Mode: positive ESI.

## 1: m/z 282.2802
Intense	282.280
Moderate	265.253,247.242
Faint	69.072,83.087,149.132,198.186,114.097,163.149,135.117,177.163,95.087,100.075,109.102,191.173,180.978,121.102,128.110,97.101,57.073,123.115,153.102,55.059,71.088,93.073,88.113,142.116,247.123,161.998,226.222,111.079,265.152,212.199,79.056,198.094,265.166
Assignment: Ion formula C18H36NO+; adduct and structure open. Elutes at 160 s.
Assigned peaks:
  282.280 = precursor
  265.253 = C18H33O+ (loss of NH3)
  247.242 = C18H31+ (loss of H2O + NH3)
  198.186 = C12H24NO+ (loss of C6H12)
  149.132 = C11H17+
  135.117 = C10H15+
  121.102 = C9H13+
  109.102 = C8H13+
  97.101 = C7H13+
  88.113 = C5H14N+

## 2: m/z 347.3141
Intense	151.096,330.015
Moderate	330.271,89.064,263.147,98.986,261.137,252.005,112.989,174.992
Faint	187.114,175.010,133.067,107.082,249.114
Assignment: Ion formula C20H43O4+; adduct and structure open. This scan alone may not settle the call. Elutes at 160 s.

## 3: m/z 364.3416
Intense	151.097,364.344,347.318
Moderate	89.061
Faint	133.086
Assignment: [M+NH4]+ of C20H42O4; probably 2-[2-(2-tetradecoxyethoxy)ethoxy]ethanol, CCCCCCCCCCCCCCOCCOCCOCCO or a near isomer. Likely class: Organooxygen compounds. Elutes at 160 s.
Assigned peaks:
  364.344 = precursor
  347.318 = C20H43O4+ (loss of NH3)
  151.097 = C6H15O4+
Structure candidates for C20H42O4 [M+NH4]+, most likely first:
  2-[2-(2-tetradecoxyethoxy)ethoxy]ethanol, CCCCCCCCCCCCCCOCCOCCOCCO (72%)
  none of these (28%)

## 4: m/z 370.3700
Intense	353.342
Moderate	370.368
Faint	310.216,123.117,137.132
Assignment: C23H48NO2+; most likely C23H44O2 as [M+NH4]+. No structure assigned. Elutes at 160 s.
Assigned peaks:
  370.368 = precursor
  353.342 = C23H45O2+ (loss of NH3)
  123.117 = C9H15+

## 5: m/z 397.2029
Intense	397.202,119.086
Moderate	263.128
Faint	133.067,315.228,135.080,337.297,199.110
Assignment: Ion formula C24H29O5+; adduct and structure open. This scan alone may not settle the call. Elutes at 162 s.
Assigned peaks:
  397.202 = precursor
  263.128 = C15H19O4+
  135.080 = C9H11O+
  119.086 = C9H11+
Structure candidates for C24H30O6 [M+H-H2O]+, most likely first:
  Dimethyldibenzylidene sorbitol, Cc1ccc(C2OC3COC(c4ccc(C)c(C)c4)OC3C(C(O)CO)O2)cc1C (17%)
  Cc1ccc(C)c(C2OC3COC(c4cc(C)ccc4C)OC3C(C(O)CO)O2)c1 (6%)
  none of these (77%)

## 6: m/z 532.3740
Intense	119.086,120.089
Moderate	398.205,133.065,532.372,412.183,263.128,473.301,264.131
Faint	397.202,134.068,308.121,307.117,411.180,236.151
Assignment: Ion formula probably C26H56NNaO6P+. This scan alone may not settle the call. Elutes at 163 s.
Assigned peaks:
  532.372 = precursor
  473.301 = C23H47NaO6P+ (loss of C3H9N)
  133.065 = C9H9O+
  119.086 = C9H11+

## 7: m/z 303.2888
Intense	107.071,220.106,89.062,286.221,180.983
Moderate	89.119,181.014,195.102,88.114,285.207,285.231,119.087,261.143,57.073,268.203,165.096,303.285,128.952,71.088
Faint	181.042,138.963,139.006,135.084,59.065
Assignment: Ion formula probably C18H39O3+. This ion alone may not settle the call. Some main peaks are unassigned, so the spectrum may be mixed. Elutes at 165 s.

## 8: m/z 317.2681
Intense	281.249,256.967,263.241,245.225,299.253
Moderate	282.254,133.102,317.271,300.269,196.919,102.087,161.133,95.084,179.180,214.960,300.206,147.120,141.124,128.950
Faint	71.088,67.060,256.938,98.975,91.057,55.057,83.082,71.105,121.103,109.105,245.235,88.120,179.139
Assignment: Ion formula C18H37O4+; adduct and structure open. This scan alone may not settle the call. Elutes at 167 s.

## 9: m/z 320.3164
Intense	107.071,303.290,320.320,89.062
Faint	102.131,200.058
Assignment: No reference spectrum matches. No confident formula. Losses from the precursor: NH3 to 303.290. By mass alone: 107.071 C4H11O3+. Elutes at 167 s.

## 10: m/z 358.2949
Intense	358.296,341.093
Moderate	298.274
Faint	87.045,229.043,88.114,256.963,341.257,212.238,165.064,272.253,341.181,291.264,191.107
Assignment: Ion formula probably C20H40NO4+. Elutes at 167 s.

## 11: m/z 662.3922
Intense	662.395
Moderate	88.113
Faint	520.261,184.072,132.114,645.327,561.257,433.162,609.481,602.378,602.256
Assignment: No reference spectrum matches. No confident formula. By mass alone: 132.114 C5H14N3O+, 88.113 C5H14N+. Elutes at 171 s.

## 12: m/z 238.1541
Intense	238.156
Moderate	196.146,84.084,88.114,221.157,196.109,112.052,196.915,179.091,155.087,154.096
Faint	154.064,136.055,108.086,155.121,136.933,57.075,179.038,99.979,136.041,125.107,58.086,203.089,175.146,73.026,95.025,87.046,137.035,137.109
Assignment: Ion formula probably C12H20N3O2+. This scan alone may not settle the call. Elutes at 172 s.

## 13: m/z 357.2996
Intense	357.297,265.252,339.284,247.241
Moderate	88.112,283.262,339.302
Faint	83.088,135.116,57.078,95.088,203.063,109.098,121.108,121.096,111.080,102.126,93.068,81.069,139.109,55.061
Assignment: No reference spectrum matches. No confident formula. By mass alone: 88.112 C5H14N+, 81.069 C6H9+. Elutes at 172 s.

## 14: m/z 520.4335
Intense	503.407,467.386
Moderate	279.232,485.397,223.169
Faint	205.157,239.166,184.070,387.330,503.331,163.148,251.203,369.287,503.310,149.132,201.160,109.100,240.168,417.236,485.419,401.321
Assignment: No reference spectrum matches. No confident formula. Losses from the precursor: NH3 to 503.407, H2O + NH3 to 485.397. By mass alone: 163.148 C12H19+. Elutes at 173 s.

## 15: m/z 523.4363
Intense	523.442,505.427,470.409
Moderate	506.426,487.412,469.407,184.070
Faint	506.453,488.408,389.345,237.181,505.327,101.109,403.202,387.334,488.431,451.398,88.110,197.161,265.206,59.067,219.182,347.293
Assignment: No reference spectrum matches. No confident formula. Losses from the precursor: H2O to 505.427, 3 H2O to 469.407. By mass alone: 101.109 C5H13N2+. Elutes at 173 s.

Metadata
Run type: pooled QC
Method: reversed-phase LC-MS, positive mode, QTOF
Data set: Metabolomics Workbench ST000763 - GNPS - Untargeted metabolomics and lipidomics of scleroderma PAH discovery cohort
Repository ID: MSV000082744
